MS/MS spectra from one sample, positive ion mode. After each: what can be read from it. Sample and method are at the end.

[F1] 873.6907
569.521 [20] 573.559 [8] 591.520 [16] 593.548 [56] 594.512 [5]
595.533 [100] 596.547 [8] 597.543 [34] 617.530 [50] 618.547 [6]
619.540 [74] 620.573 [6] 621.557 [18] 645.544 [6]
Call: Ion formula C55H94NaO6+; adduct and structure open. This scan alone may not settle the call. Observed at 1586 s.
Annotated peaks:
- 597.543 C37H73O5+
- 617.530 C43H69O2+
- 619.540 C41H72NaO2+

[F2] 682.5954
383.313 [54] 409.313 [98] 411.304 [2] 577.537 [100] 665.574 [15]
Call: Ion formula C41H80NO6+; adduct and structure open. Observed at 1481 s.

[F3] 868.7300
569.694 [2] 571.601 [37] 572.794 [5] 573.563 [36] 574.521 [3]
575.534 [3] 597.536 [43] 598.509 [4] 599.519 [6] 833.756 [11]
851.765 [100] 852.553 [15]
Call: Best ion formula, uncertain: C55H96NO6+. What was isolated is the M+2 isotope of that ion. Observed at 1574 s.

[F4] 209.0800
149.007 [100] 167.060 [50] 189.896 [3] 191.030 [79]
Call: Best ion formula, uncertain: C11H13O4+. This scan alone may not settle the call. Much of the strong signal is not assigned to this ion. Observed at 1530 s.

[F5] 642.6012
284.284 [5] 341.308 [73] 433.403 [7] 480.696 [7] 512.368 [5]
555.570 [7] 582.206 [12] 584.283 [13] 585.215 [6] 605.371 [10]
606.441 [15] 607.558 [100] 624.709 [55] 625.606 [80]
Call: Best ion formula, uncertain: C39H80NO5+. Observed at 1499 s.

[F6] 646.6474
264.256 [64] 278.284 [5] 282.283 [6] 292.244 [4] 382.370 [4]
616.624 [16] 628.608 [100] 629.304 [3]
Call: Ion formula C43H84NO2+; adduct and structure open. This scan alone may not settle the call. Much of the strong signal is not assigned to this ion. Observed at 1537 s.

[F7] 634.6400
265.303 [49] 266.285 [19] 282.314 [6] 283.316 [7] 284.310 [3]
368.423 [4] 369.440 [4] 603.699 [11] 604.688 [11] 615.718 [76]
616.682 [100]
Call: Likely inorganic or metal-containing ion. Observed at 1514 s.

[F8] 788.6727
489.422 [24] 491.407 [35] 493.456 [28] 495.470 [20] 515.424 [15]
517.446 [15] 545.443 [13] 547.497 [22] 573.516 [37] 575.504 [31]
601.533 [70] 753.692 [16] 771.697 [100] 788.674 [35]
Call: Best ion formula, uncertain: C49H90NO6+. Observed at 1544 s.

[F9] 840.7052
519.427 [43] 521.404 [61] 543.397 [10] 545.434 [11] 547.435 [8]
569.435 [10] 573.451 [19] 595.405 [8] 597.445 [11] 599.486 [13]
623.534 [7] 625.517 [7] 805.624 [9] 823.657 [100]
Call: Best ion formula, uncertain: C53H94NO6+. Observed at 1560 s.

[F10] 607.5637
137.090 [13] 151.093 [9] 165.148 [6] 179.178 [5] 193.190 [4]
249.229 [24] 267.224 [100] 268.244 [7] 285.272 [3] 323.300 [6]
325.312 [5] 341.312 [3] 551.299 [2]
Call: Ion formula C39H75O4+; adduct and structure open. This scan alone may not settle the call. Observed at 1496 s.

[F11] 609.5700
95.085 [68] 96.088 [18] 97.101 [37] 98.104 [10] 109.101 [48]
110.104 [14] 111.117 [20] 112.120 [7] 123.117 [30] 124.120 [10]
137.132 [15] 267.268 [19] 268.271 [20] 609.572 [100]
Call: By mass alone: 137.132 C10H17+, 123.117 C9H15+, 111.117 C8H15+, 109.101 C8H13+, 97.101 C7H13+, 95.085 C7H11+. Formula candidates: C41H73N2O+ (score 0.14, explains 65%). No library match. Observed at 1502 s.

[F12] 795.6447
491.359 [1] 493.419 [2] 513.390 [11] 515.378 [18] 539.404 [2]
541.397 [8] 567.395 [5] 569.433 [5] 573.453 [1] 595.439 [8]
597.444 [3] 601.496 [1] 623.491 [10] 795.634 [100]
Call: Best ion formula, uncertain: C49H88NaO6+. This scan alone may not settle the call. Observed at 1563 s.

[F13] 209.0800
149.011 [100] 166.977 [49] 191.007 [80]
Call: Ion formula C11H13O4+; adduct and structure open. This scan alone may not settle the call. Much of the strong signal is not assigned to this ion. Observed at 1501 s.

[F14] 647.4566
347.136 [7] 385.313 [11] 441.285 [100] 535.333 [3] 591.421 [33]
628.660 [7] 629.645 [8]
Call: Ion formula C42H64O3P+; adduct and structure open. This scan alone may not settle the call. Observed at 1484 s.

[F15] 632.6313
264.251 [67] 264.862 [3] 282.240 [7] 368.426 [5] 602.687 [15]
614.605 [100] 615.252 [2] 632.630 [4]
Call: Ion formula C42H82NO2+; adduct and structure open. This scan alone may not settle the call. Observed at 1524 s.

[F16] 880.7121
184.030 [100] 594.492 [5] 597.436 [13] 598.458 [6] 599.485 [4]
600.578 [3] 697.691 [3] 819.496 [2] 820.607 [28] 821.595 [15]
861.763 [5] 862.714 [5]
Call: Tentatively the lipid PC O-44:4 (C52H98NO7P, [M+H]+). This scan alone may not settle the call. Observed at 1485 s.
Annotated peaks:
- 598.458 C34H65NO5P+

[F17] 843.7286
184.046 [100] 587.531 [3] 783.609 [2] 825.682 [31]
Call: Best ion formula, uncertain: C49H100N2O6P+. This scan alone may not settle the call. Observed at 1501 s.

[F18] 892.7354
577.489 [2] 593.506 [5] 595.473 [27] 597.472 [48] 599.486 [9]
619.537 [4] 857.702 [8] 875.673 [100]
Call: Best ion formula, uncertain: C57H98NO6+. Much of the strong signal is not assigned to this ion. Observed at 1557 s.

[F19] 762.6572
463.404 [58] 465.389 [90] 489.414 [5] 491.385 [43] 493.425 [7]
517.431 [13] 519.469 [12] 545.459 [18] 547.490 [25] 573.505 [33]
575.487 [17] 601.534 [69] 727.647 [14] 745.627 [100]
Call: Best ion formula, uncertain: C47H88NO6+. Observed at 1525 s.

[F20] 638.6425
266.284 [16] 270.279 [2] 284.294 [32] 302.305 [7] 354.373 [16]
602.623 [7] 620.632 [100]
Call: Probably Cer 41:0;O2, C41H83NO3, as [M+H]+. Observed at 1508 s.
Annotated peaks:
- 266.284 C18H36N+
- 284.294 C18H38NO+
- 302.305 C18H40NO2+
- 354.373 C23H48NO+
- 602.623 C41H80NO+ (2 H2O lost)
- 620.632 C41H82NO2+ (H2O lost)

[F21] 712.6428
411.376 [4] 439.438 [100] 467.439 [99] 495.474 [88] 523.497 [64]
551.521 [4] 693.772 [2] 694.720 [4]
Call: Ion formula C43H86NO6+; adduct and structure open. This scan alone may not settle the call. Observed at 1552 s.
Annotated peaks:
- 495.474 C32H63O3+

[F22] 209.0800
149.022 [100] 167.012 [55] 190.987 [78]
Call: Likely formula C11H12O4 ([M+H]+, ion C11H13O4+). Much of the strong signal is not assigned to this ion. Observed at 1572 s.

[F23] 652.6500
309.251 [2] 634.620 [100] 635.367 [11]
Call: Best ion formula, uncertain: C42H84NO3+. What was isolated is the M+2 isotope of that ion. Observed at 1517 s.

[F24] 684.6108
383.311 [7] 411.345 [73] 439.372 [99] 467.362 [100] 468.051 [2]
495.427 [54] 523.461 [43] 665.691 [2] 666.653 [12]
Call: Ion formula C41H82NO6+; adduct and structure open. Much of the strong signal is not assigned to this ion. Observed at 1512 s.

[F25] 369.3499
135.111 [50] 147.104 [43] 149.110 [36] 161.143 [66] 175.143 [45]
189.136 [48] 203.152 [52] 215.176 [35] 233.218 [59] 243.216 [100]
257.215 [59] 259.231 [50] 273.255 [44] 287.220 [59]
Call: Best ion formula, uncertain: C27H45+. This scan alone may not settle the call. Much of the strong signal is not assigned to this ion. Observed at 1511 s.

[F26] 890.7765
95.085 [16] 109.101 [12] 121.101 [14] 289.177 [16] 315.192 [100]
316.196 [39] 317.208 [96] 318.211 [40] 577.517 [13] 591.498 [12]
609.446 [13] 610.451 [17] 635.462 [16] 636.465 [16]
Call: Best ion formula, uncertain: C55H104NO7+. Observed at 1546 s.

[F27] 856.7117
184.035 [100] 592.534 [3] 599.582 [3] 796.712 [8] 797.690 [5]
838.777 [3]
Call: Best ion formula, uncertain: C50H99NO7P+. This scan alone may not settle the call. Observed at 1479 s.

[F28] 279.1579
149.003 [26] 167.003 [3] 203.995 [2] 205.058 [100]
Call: Best ion formula, uncertain: C16H23O4+. Much of the strong signal is not assigned to this ion. Observed at 1527 s.

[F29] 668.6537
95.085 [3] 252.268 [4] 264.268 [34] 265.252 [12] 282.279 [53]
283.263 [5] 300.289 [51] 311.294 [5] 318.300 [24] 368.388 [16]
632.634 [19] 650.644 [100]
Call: Probably Cer 42:0;O3, C42H85NO4, as [M+H]+. Observed at 1487 s.
Annotated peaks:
- 264.268 C18H34N+
- 265.252 C18H33O+
- 282.279 C18H36NO+
- 283.263 C18H35O2+
- 300.289 C18H38NO2+
- 311.294 C20H39O2+
- 318.300 C18H40NO3+
- 368.388 C24H50NO+
- 632.634 C42H82NO2+ (2 H2O lost)
- 650.644 C42H84NO3+ (H2O lost)

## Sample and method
MS platform: LTQ Velos ETD
Method: LC-MS/MS lipidomics, positive mode
Run type: pooled QC
Study: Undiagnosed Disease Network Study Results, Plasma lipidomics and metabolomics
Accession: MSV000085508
